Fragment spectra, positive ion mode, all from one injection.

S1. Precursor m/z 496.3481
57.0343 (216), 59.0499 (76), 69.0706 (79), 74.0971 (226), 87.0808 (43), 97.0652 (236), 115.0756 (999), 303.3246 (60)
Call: Best ion formula, uncertain: C24H50NO9+. Estimated probability 0.66. Eluted at 457 s.
Peak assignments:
57.0343 = C3H5O+
59.0499 = C3H7O+
69.0706 = C5H9+
87.0808 = C5H11O+
97.0652 = C6H9O+
115.0756 = C6H11O2+

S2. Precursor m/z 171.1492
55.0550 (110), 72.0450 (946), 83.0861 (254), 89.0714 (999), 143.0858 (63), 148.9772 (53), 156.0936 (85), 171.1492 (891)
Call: Ion C9H19N2O+, likely [M+H]+ of C9H18N2O; structure open. Estimated probability 0.90. Eluted at 456 s.
Chance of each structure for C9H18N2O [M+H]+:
3-Cyclohexyl-1,1-dimethylurea, CN(C)C(=O)NC1CCCCC1 0.24
other 0.76
Peak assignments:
55.0550 = C4H7+
72.0450 = C3H6NO+
83.0861 = C6H11+
89.0714 = C3H9N2O+
171.1492 = C9H19N2O+ precursor

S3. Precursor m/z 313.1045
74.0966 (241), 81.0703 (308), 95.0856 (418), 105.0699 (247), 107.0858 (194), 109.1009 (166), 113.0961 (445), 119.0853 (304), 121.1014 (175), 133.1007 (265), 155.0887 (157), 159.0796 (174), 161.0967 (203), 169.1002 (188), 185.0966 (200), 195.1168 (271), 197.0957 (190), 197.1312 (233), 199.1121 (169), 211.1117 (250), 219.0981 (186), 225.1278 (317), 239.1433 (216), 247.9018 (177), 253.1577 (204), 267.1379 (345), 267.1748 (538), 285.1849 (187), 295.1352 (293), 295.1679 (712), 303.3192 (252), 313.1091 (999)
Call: Ion C16H18NaO5+, likely [M+Na]+ of C16H18O5; structure open. This ion alone may not settle the call. Estimated probability 0.78. Eluted at 456 s.
Peak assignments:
81.0703 = C6H9+
95.0856 = C7H11+
105.0699 = C8H9+
107.0858 = C8H11+
109.1009 = C8H13+
113.0961 = C7H13O+
119.0853 = C9H11+
121.1014 = C9H13+
133.1007 = C10H13+
161.0967 = C11H13O+
185.0966 = C13H13O+
195.1168 = C15H15+
197.0957 = C14H13O+
199.1121 = C14H15O+
211.1117 = C15H15O+

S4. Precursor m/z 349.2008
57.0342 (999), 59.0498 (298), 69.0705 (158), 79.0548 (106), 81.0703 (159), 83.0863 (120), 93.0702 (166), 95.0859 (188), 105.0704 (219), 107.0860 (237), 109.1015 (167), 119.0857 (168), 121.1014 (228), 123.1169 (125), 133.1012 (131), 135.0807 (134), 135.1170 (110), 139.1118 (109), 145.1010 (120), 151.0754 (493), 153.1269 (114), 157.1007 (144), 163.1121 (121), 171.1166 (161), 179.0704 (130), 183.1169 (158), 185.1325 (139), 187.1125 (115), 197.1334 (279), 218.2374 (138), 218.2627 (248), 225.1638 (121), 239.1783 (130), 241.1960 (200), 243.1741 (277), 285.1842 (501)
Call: Ion C20H29O5+, likely [M+H]+ of C20H28O5; structure open. Estimated probability 0.83. Eluted at 453 s.
Peak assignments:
57.0342 = C3H5O+
59.0498 = C3H7O+
69.0705 = C5H9+
79.0548 = C6H7+
81.0703 = C6H9+
83.0863 = C6H11+
93.0702 = C7H9+
95.0859 = C7H11+
105.0704 = C8H9+
107.0860 = C8H11+
109.1015 = C8H13+
119.0857 = C9H11+
121.1014 = C9H13+
123.1169 = C9H15+
133.1012 = C10H13+
135.0807 = C9H11O+
135.1170 = C10H15+
139.1118 = C9H15O+
145.1010 = C11H13+
151.0754 = C9H11O2+
153.1269 = C10H17O+
157.1007 = C12H13+
163.1121 = C11H15O+
171.1166 = C13H15+
179.0704 = C10H11O3+
183.1169 = C14H15+
185.1325 = C14H17+
187.1125 = C13H15O+
197.1334 = C15H17+
225.1638 = C17H21+
241.1960 = C18H25+
243.1741 = C17H23O+

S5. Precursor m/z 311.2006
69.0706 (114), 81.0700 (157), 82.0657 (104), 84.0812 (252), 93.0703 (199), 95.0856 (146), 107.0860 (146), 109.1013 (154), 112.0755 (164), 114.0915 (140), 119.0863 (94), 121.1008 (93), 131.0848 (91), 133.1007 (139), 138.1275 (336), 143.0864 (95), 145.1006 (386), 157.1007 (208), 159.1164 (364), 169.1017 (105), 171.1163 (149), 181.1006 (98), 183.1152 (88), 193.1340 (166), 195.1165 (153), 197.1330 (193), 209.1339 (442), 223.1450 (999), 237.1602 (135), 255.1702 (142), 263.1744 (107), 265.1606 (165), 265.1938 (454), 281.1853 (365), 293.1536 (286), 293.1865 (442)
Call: Small ions: 169.1017 C13H13+, 138.1275 C9H16N+, 109.1013 C8H13+, 107.0860 C8H11+, 95.0856 C7H11+, 93.0703 C7H9+, 84.0812 C5H10N+, 82.0657 C5H8N+, 81.0700 C6H9+. Often a marker: 84.0812 (lysine or pipecolate immonium); isomers are possible. Eluted at 458 s.

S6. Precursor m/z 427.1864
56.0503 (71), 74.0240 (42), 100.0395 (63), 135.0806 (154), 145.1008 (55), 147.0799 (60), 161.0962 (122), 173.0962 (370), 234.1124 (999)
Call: Tentatively CC(C)(c1ccc(OCC2CNC(=O)O2)cc1)c1ccc(OCC2CNC(=O)O2)cc1 (C23H26N2O6, [M+H]+). Estimated probability 0.55. Eluted at 453 s.
Chance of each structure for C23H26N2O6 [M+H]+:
CC(C)(c1ccc(OCC2CNC(=O)O2)cc1)c1ccc(OCC2CNC(=O)O2)cc1 0.55
other 0.45
Peak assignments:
56.0503 = C3H6N+
74.0240 = C2H4NO2+
100.0395 = C4H6NO2+
135.0806 = C9H11O+
145.1008 = C11H13+
147.0799 = C10H11O+
161.0962 = C11H13O+
173.0962 = C12H13O+
234.1124 = C13H16NO3+

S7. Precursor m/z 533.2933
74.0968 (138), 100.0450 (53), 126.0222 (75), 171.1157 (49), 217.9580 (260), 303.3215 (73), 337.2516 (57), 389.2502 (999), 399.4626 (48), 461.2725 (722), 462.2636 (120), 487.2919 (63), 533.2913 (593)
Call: Best ion formula, uncertain: C24H46NaO11+. This scan alone may not settle the call. Eluted at 462 s.

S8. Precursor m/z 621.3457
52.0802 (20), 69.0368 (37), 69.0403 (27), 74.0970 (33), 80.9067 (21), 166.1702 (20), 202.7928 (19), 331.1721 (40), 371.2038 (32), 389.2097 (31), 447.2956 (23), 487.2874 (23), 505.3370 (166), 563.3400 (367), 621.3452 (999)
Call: Best ion formula, uncertain: C28H54NaO13+. Estimated probability 0.50. Eluted at 456 s.
Chance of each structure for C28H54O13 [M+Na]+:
CCCCCCCCOCCOCCOCCOCCOCCOCCOCCOCCOC(=O)COCC(=O)O (in silico) 0.15
other 0.85
Peak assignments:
371.2038 = C17H32NaO7+
447.2956 = C23H43O8+
487.2874 = C23H44NaO9+
563.3400 = C26H52NaO11+
621.3452 = C28H54NaO13+ precursor

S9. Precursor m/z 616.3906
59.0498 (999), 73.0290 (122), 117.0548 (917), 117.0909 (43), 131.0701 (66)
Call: Ion C28H58NO13+, likely [M+NH4]+ of C28H54O13; structure open. Estimated probability 0.89. Eluted at 457 s.
Chance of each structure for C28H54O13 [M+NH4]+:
CCOC(=O)CCOCCOCCOCCOCCOCCOCCOCCOCCOCCC(=O)OC(C)(C)C 0.24
other 0.76
Peak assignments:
59.0498 = C3H7O+
73.0290 = C3H5O2+
117.0548 = C5H9O3+
117.0909 = C6H13O2+
131.0701 = C6H11O3+

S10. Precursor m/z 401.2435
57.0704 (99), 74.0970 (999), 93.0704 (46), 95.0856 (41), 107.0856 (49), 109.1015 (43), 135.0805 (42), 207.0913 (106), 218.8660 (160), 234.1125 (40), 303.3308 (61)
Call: Best ion formula, uncertain: C23H33N2O4+. This scan alone may not settle the call. Estimated probability 0.73. Eluted at 453 s.
Peak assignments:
57.0704 = C4H9+
74.0970 = C4H12N+
93.0704 = C7H9+
95.0856 = C7H11+
107.0856 = C8H11+
109.1015 = C8H13+
135.0805 = C9H11O+
207.0913 = C14H11N2+
234.1125 = C13H16NO3+

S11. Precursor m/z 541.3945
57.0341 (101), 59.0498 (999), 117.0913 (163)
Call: Likely PPG (9), CC(O)COC(C)COC(C)COC(C)COC(C)COC(C)COC(C)COC(C)COC(C)CO (C27H56O10, [M+H]+). Estimated probability 0.72. Eluted at 463 s.
Chance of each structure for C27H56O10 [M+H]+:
PPG (9), CC(O)COC(C)COC(C)COC(C)COC(C)COC(C)COC(C)COC(C)COC(C)CO 0.72
other 0.28
Peak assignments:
57.0341 = C3H5O+
59.0498 = C3H7O+
117.0913 = C6H13O2+

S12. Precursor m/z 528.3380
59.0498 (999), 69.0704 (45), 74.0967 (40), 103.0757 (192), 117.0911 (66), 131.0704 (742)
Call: Ion C24H50NO11+, likely [M+NH4]+ of C24H46O11; structure open. Estimated probability 0.88. Eluted at 461 s.
Peak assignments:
59.0498 = C3H7O+
69.0704 = C5H9+
103.0757 = C5H11O2+
117.0911 = C6H13O2+
131.0704 = C6H11O3+

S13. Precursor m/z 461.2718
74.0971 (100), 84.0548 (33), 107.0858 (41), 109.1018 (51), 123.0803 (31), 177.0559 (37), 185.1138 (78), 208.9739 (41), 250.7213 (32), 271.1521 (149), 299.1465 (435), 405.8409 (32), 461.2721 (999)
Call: Small ions: 123.0803 C8H11O+, 109.1018 C8H13+, 107.0858 C8H11+, 74.0971 C4H12N+. Eluted at 462 s.

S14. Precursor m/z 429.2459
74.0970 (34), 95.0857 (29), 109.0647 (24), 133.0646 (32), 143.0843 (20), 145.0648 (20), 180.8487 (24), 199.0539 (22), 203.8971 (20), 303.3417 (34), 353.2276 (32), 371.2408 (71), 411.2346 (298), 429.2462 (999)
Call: Small ions: 133.0646 C9H9O+, 109.0647 C7H9O+, 95.0857 C7H11+, 74.0970 C4H12N+. Eluted at 464 s.

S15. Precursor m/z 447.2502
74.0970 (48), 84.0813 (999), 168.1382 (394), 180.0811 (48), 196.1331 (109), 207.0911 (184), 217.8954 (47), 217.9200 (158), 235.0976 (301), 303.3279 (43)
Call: Likely CCCCC(=O)NC1(C(=O)NCc2ccc(-c3ccccc3-c3nn[nH]n3)cc2)CCCC1 (C25H30N6O2, [M+H]+). Estimated probability 0.75. Eluted at 461 s.
Chance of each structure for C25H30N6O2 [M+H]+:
CCCCC(=O)NC1(C(=O)NCc2ccc(-c3ccccc3-c3nn[nH]n3)cc2)CCCC1 0.75
other 0.25
Peak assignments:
74.0970 = C4H12N+
84.0813 = C5H10N+
168.1382 = C10H18NO+
180.0811 = C13H10N+
196.1331 = C11H18NO2+
207.0911 = C14H11N2+
235.0976 = C14H11N4+

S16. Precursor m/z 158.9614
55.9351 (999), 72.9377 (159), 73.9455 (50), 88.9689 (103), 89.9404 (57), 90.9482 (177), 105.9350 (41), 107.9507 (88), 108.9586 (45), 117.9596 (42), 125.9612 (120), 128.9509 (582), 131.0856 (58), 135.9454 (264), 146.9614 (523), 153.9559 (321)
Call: Likely inorganic or metal-containing ion. Estimated probability 0.80. Eluted at 453 s.

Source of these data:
Source given for the study: environmental samples
MS platform: Q Exactive HF
Preparation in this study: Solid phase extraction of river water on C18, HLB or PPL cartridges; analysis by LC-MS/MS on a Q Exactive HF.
Material: river water dissolved organic matter
Extract: HLB solid phase extraction
Title: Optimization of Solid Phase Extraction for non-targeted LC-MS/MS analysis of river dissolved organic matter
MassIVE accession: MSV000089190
